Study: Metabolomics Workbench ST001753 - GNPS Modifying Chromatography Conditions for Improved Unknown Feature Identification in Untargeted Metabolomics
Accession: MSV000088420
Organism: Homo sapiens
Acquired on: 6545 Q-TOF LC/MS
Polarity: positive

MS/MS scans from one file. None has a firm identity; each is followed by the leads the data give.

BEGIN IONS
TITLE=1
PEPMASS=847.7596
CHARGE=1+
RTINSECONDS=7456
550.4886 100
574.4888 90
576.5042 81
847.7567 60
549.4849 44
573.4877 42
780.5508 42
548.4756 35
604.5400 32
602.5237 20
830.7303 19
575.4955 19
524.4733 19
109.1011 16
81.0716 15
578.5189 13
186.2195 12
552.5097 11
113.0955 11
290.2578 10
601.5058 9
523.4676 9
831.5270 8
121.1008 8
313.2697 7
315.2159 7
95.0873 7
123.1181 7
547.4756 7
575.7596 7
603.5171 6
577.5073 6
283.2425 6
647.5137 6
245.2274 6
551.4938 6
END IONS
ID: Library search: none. No confident formula. Neutral losses: NH3 to 830.7303. By mass alone: 121.1008 C9H13+, 109.1011 C8H13+.

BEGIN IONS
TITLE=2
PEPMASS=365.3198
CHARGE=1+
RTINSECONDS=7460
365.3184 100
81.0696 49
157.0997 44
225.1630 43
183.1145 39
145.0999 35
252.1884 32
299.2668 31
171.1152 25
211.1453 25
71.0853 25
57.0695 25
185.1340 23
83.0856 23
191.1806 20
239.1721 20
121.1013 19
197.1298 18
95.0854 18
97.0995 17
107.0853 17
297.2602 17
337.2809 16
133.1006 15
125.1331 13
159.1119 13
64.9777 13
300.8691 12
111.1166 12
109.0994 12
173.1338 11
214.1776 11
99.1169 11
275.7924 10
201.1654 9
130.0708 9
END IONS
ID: Tentative composition C27H41+. Confidence 0.66.
Structure candidates, most likely first: alfacalcidol, C=C1C(=CC=C2CCCC3(C)C2CCC3C(C)CCCC(C)C)CC(O)CC1O as [M+H-2H2O]+: 0.34 | CC1=C(C=CC2=CCCC3(C)C2CCC3C(C)CCCC(C)C)CC(O)CC1O as [M+H-2H2O]+: 0.04 | CCC1CCc2c1ccc1c2CCC2C1(C)CCC1C(C)(C)CCCC12C as [M+H]+: 0.03 | none of these: 0.59
Assigned peaks: 365.3184: C27H41+ precursor | 252.1884: C19H24+• | 225.1630: C17H21+ | 171.1152: C13H15+ | 157.0997: C12H13+ | 145.0999: C11H13+ | 133.1006: C10H13+ | 125.1331: C9H17+ | 121.1013: C9H13+ | 111.1166: C8H15+ | 107.0853: C8H11+ | 99.1169: C7H15+ | 95.0854: C7H11+ | 83.0856: C6H11+ | 81.0696: C6H9+ | 71.0853: C5H11+ | 57.0695: C4H9+

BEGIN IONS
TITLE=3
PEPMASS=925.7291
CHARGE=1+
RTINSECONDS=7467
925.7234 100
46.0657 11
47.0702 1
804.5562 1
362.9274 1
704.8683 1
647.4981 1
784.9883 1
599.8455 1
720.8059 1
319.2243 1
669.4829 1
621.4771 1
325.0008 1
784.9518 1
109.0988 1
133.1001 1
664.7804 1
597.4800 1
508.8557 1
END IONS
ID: Tentative composition C61H97O6+.

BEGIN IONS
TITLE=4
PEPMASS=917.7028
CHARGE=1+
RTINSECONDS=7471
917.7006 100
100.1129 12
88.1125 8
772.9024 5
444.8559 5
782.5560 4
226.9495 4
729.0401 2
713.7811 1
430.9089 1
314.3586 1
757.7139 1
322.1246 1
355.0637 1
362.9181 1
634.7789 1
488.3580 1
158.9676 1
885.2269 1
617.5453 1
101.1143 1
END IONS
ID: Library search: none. No confident formula. By mass alone: 100.1129 C6H14N+, 88.1125 C5H14N+.

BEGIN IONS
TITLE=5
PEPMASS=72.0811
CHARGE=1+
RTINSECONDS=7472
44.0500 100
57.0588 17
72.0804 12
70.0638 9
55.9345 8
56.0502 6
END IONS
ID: Tentative composition C4H10N+. Confidence 0.64.
Assigned peaks: 72.0804: C4H10N+ precursor | 56.0502: C3H6N+ loss of CH4 | 44.0500: C2H6N+ loss of C2H4

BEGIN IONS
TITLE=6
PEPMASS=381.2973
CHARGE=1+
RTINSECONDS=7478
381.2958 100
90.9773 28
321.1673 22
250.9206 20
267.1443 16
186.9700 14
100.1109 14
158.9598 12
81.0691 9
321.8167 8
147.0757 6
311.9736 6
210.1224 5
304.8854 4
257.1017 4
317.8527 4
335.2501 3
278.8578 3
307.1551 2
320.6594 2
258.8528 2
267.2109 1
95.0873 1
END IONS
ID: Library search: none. No confident formula. By mass alone: 147.0757 C5H11N2O3+, 100.1109 C6H14N+.

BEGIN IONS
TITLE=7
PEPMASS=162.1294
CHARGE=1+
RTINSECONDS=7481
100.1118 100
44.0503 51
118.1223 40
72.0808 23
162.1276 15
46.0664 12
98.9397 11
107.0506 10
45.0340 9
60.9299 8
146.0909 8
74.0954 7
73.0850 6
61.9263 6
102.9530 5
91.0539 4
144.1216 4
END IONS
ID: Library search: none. No confident formula. By mass alone: 100.1118 C6H14N+, 74.0954 C4H12N+, 72.0808 C4H10N+, 44.0503 C2H6N+.

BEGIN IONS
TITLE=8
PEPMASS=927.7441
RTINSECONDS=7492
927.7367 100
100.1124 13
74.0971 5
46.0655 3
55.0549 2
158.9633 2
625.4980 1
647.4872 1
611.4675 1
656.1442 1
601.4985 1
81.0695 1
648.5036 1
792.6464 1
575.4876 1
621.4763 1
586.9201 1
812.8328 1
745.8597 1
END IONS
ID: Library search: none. No confident formula. By mass alone: 100.1124 C6H14N+, 81.0695 C6H9+, 74.0971 C4H12N+, 55.0549 C4H7+, 46.0655 C2H8N+.

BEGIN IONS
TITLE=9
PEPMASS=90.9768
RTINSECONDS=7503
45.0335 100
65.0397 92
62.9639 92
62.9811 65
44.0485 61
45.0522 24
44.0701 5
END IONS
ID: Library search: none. No confident formula. Neutral losses: CO to 62.9811.

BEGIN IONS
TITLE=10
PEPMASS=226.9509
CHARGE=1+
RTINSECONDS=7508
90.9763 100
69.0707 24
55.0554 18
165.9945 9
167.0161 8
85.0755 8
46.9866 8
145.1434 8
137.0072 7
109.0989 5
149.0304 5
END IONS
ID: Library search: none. No confident formula.

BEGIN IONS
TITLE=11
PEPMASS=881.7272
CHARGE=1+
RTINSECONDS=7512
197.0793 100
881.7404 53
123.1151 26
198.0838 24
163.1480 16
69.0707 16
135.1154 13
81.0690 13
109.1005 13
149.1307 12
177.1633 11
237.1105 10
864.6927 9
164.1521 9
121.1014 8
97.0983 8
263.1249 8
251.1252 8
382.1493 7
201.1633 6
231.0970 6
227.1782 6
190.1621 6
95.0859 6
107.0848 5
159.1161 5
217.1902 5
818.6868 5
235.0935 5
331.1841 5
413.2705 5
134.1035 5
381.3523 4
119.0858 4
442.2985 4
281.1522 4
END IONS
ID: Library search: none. No confident formula. By mass alone: 163.1480 C12H19+, 121.1014 C9H13+, 109.1005 C8H13+, 107.0848 C8H11+, 95.0859 C7H11+, 69.0707 C5H9+.

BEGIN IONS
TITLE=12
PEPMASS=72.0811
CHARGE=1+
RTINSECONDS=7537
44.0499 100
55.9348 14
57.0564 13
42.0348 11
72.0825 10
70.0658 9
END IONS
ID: Tentative composition C4H10N+. Confidence 0.59.
Assigned peaks: 44.0499: C2H6N+ loss of C2H4 | 42.0348: C2H4N+ loss of C2H6

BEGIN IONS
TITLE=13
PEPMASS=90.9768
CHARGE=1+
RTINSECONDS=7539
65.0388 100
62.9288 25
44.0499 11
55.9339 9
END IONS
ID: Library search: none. No confident formula.

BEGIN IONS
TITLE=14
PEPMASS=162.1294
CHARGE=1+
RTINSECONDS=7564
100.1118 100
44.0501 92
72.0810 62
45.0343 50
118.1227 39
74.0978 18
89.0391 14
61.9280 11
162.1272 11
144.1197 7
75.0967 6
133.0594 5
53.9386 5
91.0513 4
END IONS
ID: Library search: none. No confident formula. By mass alone: 100.1118 C6H14N+, 89.0391 C7H5+, 72.0810 C4H10N+, 44.0501 C2H6N+.

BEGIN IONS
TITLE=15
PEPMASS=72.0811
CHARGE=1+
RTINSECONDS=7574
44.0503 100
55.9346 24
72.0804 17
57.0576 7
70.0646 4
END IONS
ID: Tentative composition C4H10N+. Confidence 0.59.
Assigned peaks: 72.0804: C4H10N+ precursor | 44.0503: C2H6N+ loss of C2H4

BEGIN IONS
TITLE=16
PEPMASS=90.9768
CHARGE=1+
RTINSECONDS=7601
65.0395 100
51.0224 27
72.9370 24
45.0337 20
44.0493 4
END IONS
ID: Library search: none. No confident formula.
